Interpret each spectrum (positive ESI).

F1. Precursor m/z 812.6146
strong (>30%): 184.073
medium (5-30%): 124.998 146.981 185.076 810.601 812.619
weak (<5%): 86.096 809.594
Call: Lipid PC 38:3 (C46H86NO8P, [M+H]+); chains and positions are not fixed. A better scan would help confirm this. Confidence 0.92. RT = 786 s.
Annotated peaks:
  812.619 precursor
  184.073 C5H15NO4P+
  124.998 C2H6O4P+

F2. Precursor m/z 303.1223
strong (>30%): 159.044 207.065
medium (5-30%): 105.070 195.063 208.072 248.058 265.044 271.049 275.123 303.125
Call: Composition C17H19O5+; not identified further. Likely class: Isocoumarans. Confidence 1.00. RT = 363 s.
Annotated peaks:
  303.125 precursor
  207.065 C11H11O4+
  159.044 C10H7O2+
  105.070 C8H9+
Candidates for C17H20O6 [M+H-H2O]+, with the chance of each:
  30% mycophenolic acid, COc1c(C)c2c(c(O)c1CC=C(C)CCC(=O)O)C(=O)OC2
  8% COc1c(CC=C(C)CCC(=O)O)c(O)c(C)c2c1C(=O)OC2
  62% none of these

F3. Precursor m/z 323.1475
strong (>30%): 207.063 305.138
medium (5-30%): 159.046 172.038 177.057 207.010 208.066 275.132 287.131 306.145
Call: Tentative composition C17H23O6+. Confidence 0.67. RT = 218 s.
Annotated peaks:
  306.145 C17H22O5+•
  207.063 C11H11O4+

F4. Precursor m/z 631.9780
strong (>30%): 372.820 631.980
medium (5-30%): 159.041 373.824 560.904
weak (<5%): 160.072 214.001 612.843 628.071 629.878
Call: Unassigned. RT = 307 s

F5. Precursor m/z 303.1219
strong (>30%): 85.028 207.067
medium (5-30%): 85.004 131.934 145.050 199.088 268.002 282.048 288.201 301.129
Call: Tentatively mycophenolic acid, COc1c(C)c2c(c(O)c1CC=C(C)CCC(=O)O)C(=O)OC2 (C17H20O6, [M+H-H2O]+). RT = 238 s

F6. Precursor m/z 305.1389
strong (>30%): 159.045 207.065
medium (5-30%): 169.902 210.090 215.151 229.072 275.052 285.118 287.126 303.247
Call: Ion C17H21O5+, likely [M+H]+ of C17H20O5; structure open. RT = 218 s

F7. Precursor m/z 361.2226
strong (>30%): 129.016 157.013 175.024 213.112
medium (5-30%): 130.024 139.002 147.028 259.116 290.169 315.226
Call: By mass alone: 157.013 C6H5O5+, 147.028 C5H7O5+. Ranked ion formulas (unconfirmed): C19H29N4O3+ (score 0.08, explains 44%). RT = 450 s

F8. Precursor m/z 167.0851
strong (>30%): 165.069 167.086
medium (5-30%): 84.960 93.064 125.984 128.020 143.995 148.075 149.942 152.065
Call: Tentative composition C13H11+. RT = 309 s

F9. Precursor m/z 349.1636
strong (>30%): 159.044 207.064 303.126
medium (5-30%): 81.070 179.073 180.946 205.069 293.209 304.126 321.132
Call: Ion C19H25O6+, likely [M+H]+ of C19H24O6; structure open. RT = 264 s

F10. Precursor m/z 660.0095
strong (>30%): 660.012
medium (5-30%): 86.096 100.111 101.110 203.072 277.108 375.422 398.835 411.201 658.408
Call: By mass alone: 100.111 C6H14N+, 86.096 C5H12N+. RT = 325 s

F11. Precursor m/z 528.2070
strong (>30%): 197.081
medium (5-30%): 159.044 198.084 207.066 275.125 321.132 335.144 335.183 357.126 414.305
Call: Tentative composition C24H34NO12+. This ion alone may not settle the call. Confidence 0.60. RT = 241 s.
Annotated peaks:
  335.183 C19H27O5+
  321.132 C17H21O6+
  197.081 C10H13O4+

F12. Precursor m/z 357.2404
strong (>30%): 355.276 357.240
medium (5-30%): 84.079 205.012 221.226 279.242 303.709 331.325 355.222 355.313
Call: No annotation. RT = 509 s

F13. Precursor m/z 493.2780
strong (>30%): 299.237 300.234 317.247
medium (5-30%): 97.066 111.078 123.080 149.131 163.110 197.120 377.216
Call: Tentative composition C27H41O8+. Much of the strong signal is not assigned to this ion. RT = 301 s

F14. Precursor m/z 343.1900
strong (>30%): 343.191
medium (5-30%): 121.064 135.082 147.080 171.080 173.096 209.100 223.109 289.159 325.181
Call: By mass alone: 121.064 C8H9O+. RT = 220 s

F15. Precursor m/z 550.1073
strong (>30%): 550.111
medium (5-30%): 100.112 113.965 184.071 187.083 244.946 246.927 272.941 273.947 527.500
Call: By mass alone: 100.112 C6H14N+. RT = 279 s

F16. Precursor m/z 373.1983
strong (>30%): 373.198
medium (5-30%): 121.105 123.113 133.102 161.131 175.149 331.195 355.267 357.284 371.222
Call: Tentative composition C20H30NaO5+. RT = 390 s

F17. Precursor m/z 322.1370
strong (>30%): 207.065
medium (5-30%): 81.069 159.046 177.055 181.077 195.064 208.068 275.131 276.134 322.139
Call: [M+H]+ of C17H20O6; a weak lead is mycophenolic acid, COc1c(C)c2c(c(O)c1CC=C(C)CCC(=O)O)C(=O)OC2 or something close to it. The selected precursor is its M+1 isotope peak. Confidence 0.53. RT = 293 s

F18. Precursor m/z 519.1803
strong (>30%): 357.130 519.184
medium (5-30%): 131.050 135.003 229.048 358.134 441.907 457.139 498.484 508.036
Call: Tentative composition C24H32NaO11+. A better scan would help confirm this. Confidence 0.90. RT = 239 s.
Annotated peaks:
  519.184 precursor
  357.130 C18H22NaO6+

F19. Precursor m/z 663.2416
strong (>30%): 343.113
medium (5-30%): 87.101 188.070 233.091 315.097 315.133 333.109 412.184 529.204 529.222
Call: [2M+Na]+ of C17H20O6, probably mycophenolic acid, COc1c(C)c2c(c(O)c1CC=C(C)CCC(=O)O)C(=O)OC2. Likely class: Isocoumarans. This ion alone may not settle the call. Confidence 0.71. RT = 292 s.
Annotated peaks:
  412.184 C22H29NaO6+•
  343.113 C17H20NaO6+
  333.109 C19H18NaO4+
  315.133 C20H20NaO2+
  315.097 C19H16NaO3+

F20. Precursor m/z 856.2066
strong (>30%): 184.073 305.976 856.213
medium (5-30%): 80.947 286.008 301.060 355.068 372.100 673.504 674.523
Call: No confident match or formula. RT = 799 s

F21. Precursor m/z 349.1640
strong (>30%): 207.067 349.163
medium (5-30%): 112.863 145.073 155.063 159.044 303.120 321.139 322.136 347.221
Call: Ion C19H25O6+, likely [M+H]+ of C19H24O6; structure open. RT = 396 s

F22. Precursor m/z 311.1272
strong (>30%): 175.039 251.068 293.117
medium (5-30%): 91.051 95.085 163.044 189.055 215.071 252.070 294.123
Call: Tentatively S,R-Warfarin alcohol, CC(O)CC(c1ccccc1)c1c(O)c2ccccc2oc1=O (C19H18O4, [M+H]+). Likely class: Coumarins and derivatives. Confidence 0.66. RT = 286 s.
Annotated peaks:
  293.117 C19H17O3+
  175.039 C10H7O3+
  95.085 C7H11+
Candidates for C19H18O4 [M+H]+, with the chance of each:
  66% S,R-Warfarin alcohol, CC(O)CC(c1ccccc1)c1c(O)c2ccccc2oc1=O
  34% none of these

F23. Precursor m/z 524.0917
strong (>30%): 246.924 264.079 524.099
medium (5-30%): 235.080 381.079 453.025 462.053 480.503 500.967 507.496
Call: Not annotated. RT = 226 s

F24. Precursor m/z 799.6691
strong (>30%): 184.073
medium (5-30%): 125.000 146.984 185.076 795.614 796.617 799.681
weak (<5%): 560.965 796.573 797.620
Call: Likely the lipid SM 41:2;O2 (C46H91N2O6P, [M+H]+). Confidence 0.75. RT = 813 s.
Annotated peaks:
  184.073 C5H15NO4P+
  146.984 C4H4O4P+
  125.000 C2H6O4P+

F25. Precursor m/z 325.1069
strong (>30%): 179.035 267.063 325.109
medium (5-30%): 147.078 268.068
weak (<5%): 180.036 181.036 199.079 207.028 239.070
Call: Composition C19H17O5+; not identified further. A better scan would help confirm this. RT = 279 s

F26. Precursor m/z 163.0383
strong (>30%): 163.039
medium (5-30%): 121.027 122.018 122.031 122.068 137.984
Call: Tentative composition C9H7O3+. A better scan would help confirm this. RT = 330 s

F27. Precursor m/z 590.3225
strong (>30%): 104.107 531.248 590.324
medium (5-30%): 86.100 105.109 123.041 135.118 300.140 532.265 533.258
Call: Neutral losses: C3H9N to 531.248. By mass alone: 104.107 C5H14NO+. RT = 423 s

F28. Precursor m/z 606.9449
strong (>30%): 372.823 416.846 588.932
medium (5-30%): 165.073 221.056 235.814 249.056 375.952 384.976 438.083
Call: Neutral losses: H2O to 588.932. RT = 392 s

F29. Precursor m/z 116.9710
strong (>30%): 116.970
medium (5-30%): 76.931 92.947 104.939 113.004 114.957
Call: Likely inorganic or metal-containing ion. Confidence 0.65. RT = 811 s

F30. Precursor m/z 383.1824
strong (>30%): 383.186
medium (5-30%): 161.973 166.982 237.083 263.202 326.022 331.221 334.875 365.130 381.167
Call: No annotation. RT = 220 s

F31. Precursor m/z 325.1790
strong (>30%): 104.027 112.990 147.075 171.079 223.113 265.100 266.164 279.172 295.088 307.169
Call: Neutral losses: H2O to 307.169, CH2O2 to 279.172. RT = 220 s

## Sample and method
Organism or sample type: Homo sapiens
Acquired on: maXis 4G
Study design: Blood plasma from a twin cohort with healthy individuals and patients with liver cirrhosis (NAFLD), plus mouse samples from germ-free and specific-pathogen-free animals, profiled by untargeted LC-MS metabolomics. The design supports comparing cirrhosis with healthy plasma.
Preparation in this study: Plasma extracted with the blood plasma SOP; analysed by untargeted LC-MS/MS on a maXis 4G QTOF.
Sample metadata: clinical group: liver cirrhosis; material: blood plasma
Study: Nobel twin study blood plasma
